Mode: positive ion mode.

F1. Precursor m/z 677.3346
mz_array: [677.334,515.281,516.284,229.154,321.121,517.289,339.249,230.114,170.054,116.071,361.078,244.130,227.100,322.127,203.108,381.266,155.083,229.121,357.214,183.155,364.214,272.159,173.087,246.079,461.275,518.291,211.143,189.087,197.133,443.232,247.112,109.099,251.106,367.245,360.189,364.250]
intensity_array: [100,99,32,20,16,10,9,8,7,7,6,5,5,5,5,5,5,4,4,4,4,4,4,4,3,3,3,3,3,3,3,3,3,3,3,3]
assignment: ["precursor","C24H44NaO10+",null,"C14H22NaO+",null,null,"C18H36NaO4+",null,null,null,"C14H17O11+",null,null,null,null,null,null,"C15H17O2+",null,null,null,null,null,null,null,null,null,null,null,null,null,null,null,null,null,null]
Annotation: Likely formula C30H54O15 ([M+Na]+, ion C30H54NaO15+). A better scan would help confirm this. Observed at 8.3 min.

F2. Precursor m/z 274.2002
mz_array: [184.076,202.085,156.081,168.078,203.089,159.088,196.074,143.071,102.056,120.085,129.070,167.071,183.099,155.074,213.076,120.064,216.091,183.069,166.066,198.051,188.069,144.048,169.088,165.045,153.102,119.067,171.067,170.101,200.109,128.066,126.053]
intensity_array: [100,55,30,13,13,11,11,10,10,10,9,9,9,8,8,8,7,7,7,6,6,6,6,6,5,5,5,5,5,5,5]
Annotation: By mass alone: 143.071 C7H11O3+. Formula: undetermined. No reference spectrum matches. Observed at 8.3 min.

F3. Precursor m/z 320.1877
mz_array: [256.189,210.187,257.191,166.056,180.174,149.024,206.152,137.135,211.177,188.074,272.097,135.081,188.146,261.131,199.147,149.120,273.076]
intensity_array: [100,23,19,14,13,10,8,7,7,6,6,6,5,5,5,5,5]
assignment: ["C14H26NO3+ (loss of CH4OS)",null,null,null,"C12H22N+",null,null,null,null,"C8H14NO2S+",null,"C9H11O+","C10H22NS+",null,null,null,null]
Annotation: Likely formula C15H29NO4S ([M+H]+, ion C15H30NO4S+). Observed at 8.5 min.
Possible structures for C15H29NO4S [M+H]+ (probability): 2-(decanoylamino)-4-methylsulfinylbutanoic acid, CCCCCCCCCC(=O)NC(CCS(C)=O)C(=O)O (in silico), p=0.13; something else, p=0.87

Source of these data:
Acquired on: maXis
Preparation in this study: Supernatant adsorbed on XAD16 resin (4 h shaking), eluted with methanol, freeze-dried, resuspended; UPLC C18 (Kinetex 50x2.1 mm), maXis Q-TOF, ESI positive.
Run details: medium: BHI liquid medium; run type: medium control; method: C18 reversed phase, ESI positive, maXis Q-TOF
Project: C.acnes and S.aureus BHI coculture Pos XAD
